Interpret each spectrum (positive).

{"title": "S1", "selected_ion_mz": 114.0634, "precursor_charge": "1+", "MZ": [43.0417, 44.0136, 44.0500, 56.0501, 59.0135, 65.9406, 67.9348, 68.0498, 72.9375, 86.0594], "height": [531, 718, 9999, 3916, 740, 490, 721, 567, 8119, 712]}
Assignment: Fragments with one fitting formula: 44.0500 C2H6N+. Elutes at 87 s.

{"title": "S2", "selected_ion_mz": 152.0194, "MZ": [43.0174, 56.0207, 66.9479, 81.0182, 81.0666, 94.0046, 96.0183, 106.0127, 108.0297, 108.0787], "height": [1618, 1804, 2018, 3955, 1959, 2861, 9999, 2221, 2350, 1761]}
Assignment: Precursor loses CO2 to 108.0297, CH2O2 to 106.0127. Elutes at 88 s.

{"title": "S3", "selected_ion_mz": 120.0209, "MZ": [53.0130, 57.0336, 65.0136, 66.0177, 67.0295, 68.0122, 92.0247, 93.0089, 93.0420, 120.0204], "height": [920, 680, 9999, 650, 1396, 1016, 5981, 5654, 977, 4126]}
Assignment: Precursor loses HCN to 93.0089, CO to 92.0247. Fragments with one fitting formula: 57.0336 C3H5O+. Elutes at 89 s.

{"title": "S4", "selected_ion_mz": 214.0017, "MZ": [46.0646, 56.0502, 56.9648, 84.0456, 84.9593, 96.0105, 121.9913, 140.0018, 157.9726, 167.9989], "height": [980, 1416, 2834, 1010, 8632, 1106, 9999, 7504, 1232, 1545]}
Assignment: Reads as calcium adduct ion (CaC6H8NO5+). Estimated probability 0.50. Elutes at 93 s.

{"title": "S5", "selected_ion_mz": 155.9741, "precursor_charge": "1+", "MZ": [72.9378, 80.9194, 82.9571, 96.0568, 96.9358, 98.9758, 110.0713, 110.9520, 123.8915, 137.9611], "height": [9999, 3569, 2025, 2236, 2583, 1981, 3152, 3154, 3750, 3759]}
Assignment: Precursor loses CH3NO to 110.9520. Elutes at 94 s.

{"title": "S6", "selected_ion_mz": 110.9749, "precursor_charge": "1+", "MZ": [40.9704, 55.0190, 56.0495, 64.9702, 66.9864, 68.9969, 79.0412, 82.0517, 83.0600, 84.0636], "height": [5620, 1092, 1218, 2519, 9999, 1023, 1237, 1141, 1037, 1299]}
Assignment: Likely inorganic or metal-containing ion. Estimated probability 0.80. Elutes at 99 s.

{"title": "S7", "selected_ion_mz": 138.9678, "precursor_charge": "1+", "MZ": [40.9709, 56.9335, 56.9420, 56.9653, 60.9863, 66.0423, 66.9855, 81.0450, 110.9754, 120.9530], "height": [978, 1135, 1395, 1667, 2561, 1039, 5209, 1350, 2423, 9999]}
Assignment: No annotation. Elutes at 101 s.

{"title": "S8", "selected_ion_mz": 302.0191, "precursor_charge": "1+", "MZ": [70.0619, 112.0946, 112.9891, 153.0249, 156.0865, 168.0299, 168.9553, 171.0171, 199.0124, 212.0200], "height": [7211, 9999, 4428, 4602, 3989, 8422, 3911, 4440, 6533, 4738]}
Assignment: Not annotated. Elutes at 103 s.

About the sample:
Organism: Homo sapiens
Instrument: 6545 Q-TOF LC/MS
Dose: 5 uL injection
Method: reversed-phase LC
Project: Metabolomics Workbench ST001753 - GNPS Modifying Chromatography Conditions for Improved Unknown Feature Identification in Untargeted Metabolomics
